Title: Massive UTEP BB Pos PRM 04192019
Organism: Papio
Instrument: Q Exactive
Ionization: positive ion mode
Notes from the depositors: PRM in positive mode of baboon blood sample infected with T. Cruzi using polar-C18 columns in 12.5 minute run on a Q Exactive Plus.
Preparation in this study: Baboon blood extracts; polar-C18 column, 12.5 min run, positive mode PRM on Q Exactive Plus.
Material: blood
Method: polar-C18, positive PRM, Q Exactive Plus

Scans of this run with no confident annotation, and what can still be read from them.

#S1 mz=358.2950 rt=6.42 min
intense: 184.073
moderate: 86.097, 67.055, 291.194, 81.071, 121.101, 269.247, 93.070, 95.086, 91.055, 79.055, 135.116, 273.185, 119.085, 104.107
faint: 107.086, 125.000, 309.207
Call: Low-mass fragments fit 107.086 C8H11+, 104.107 C5H14NO+, 95.086 C7H11+, 93.070 C7H9+, 91.055 C7H7+, 86.097 C5H12N+, 81.071 C6H9+, 79.055 C6H7+, 67.055 C5H7+. Commonly read as 104.107 (choline), 91.055 (benzyl or tropylium), though other structures fit. No formula scored well. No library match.

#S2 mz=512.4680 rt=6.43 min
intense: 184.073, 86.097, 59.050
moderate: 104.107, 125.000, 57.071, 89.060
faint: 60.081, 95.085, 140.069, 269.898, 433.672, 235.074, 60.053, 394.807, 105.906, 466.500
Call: Low-mass fragments fit 104.107 C5H14NO+, 89.060 C4H9O2+, 86.097 C5H12N+, 60.081 C3H10N+, 59.050 C3H7O+, 57.071 C4H9+. Commonly read as 104.107 (choline), 89.060 (polyethylene glycol unit), though other structures fit. No formula scored well. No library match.

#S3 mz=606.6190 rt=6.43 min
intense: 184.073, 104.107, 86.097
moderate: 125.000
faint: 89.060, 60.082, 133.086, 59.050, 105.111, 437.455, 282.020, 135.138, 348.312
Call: Low-mass fragments fit 104.107 C5H14NO+, 89.060 C4H9O2+, 86.097 C5H12N+, 60.082 C3H10N+, 59.050 C3H7O+. Commonly read as 104.107 (choline), though other structures fit. No formula scored well. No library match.

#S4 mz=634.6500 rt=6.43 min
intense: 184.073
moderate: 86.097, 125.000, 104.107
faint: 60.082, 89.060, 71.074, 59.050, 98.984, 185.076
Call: Low-mass fragments fit 104.107 C5H14NO+, 89.060 C4H9O2+, 86.097 C5H12N+, 60.082 C3H10N+. Commonly read as 104.107 (choline), though other structures fit. No formula scored well. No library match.

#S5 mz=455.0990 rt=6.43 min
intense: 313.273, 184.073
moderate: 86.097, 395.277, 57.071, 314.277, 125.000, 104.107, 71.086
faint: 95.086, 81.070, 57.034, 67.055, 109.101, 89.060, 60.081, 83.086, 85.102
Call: Low-mass fragments fit 109.101 C8H13+, 104.107 C5H14NO+, 95.086 C7H11+, 89.060 C4H9O2+, 86.097 C5H12N+, 81.070 C6H9+, 71.086 C5H11+, 67.055 C5H7+, 57.071 C4H9+, 57.034 C3H5O+. Commonly read as 104.107 (choline), though other structures fit. No formula scored well. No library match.

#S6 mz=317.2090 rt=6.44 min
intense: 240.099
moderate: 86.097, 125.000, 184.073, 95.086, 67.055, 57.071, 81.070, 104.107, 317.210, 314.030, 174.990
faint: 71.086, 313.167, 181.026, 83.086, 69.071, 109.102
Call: Low-mass fragments fit 109.102 C8H13+, 104.107 C5H14NO+, 95.086 C7H11+, 86.097 C5H12N+, 83.086 C6H11+, 81.070 C6H9+, 71.086 C5H11+, 69.071 C5H9+, 67.055 C5H7+, 57.071 C4H9+. Commonly read as 104.107 (choline), though other structures fit. No formula scored well. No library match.

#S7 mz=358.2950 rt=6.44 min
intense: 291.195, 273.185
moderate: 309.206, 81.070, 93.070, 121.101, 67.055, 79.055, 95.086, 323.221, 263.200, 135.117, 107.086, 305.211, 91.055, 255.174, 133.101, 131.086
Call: The ion is C20H40NO4+. This scan alone may not settle the call.
Peaks:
- 67.055 C5H7+
- 79.055 C6H7+
- 81.070 C6H9+
- 91.055 C7H7+
- 93.070 C7H9+
- 95.086 C7H11+
- 107.086 C8H11+
- 121.101 C9H13+
- 131.086 C10H11+
- 133.101 C10H13+
- 135.117 C10H15+
- 263.200 C17H27O2+ (loss of C3H13NO2)

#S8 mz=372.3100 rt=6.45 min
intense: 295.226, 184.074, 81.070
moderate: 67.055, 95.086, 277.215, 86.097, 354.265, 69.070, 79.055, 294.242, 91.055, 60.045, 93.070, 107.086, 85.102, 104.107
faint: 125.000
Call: Low-mass fragments fit 107.086 C8H11+, 104.107 C5H14NO+, 95.086 C7H11+, 93.070 C7H9+, 91.055 C7H7+, 86.097 C5H12N+, 85.102 C6H13+, 81.070 C6H9+, 79.055 C6H7+, 69.070 C5H9+, 67.055 C5H7+, 60.045 C2H6NO+. Commonly read as 104.107 (choline), 91.055 (benzyl or tropylium), though other structures fit. No formula scored well. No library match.

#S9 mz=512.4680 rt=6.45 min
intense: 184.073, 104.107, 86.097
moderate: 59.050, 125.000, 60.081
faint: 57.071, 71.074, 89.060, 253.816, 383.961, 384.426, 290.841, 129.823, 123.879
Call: Low-mass fragments fit 104.107 C5H14NO+, 89.060 C4H9O2+, 86.097 C5H12N+, 60.081 C3H10N+, 59.050 C3H7O+, 57.071 C4H9+. Commonly read as 104.107 (choline), though other structures fit. No formula scored well. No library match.

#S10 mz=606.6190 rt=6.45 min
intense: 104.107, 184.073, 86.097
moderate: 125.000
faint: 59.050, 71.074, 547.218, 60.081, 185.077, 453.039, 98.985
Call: Low-mass fragments fit 104.107 C5H14NO+, 86.097 C5H12N+, 59.050 C3H7O+. Commonly read as 104.107 (choline), though other structures fit. No formula scored well. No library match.

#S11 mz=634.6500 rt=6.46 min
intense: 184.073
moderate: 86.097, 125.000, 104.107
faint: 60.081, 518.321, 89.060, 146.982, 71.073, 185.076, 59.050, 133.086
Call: Low-mass fragments fit 104.107 C5H14NO+, 86.097 C5H12N+, 60.081 C3H10N+. Commonly read as 104.107 (choline), though other structures fit. No formula scored well. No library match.

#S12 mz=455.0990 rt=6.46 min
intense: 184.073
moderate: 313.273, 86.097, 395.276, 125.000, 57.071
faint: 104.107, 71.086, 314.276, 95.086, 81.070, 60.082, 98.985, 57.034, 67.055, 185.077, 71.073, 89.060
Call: Low-mass fragments fit 104.107 C5H14NO+, 95.086 C7H11+, 86.097 C5H12N+, 81.070 C6H9+, 71.086 C5H11+, 60.082 C3H10N+, 57.071 C4H9+. No formula scored well. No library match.

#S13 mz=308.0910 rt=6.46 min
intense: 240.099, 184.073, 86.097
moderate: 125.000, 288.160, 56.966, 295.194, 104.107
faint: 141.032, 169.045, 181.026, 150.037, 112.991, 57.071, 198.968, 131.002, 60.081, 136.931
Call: Low-mass fragments fit 104.107 C5H14NO+, 86.097 C5H12N+, 60.081 C3H10N+, 57.071 C4H9+. Commonly read as 104.107 (choline), though other structures fit. Formula candidates: C10H18N3O6S+ (67% of fragment height). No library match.

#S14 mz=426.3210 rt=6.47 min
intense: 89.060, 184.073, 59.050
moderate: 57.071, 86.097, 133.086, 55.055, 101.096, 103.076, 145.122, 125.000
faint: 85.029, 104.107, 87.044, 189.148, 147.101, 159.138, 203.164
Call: Low-mass fragments fit 104.107 C5H14NO+, 89.060 C4H9O2+, 87.044 C4H7O2+, 86.097 C5H12N+, 85.029 C4H5O2+, 59.050 C3H7O+, 57.071 C4H9+, 55.055 C4H7+. Commonly read as 89.060 (polyethylene glycol unit), though other structures fit. No formula scored well. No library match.

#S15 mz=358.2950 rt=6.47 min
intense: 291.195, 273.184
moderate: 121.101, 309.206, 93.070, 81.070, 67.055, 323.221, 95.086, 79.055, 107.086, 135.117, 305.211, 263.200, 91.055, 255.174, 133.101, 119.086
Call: Tentative composition C20H40NO4+. This scan alone may not settle the call.
Peaks:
- 67.055 C5H7+
- 79.055 C6H7+
- 81.070 C6H9+
- 91.055 C7H7+
- 93.070 C7H9+
- 95.086 C7H11+
- 107.086 C8H11+
- 119.086 C9H11+
- 121.101 C9H13+
- 133.101 C10H13+
- 135.117 C10H15+
- 263.200 C17H27O2+ (loss of C3H13NO2)
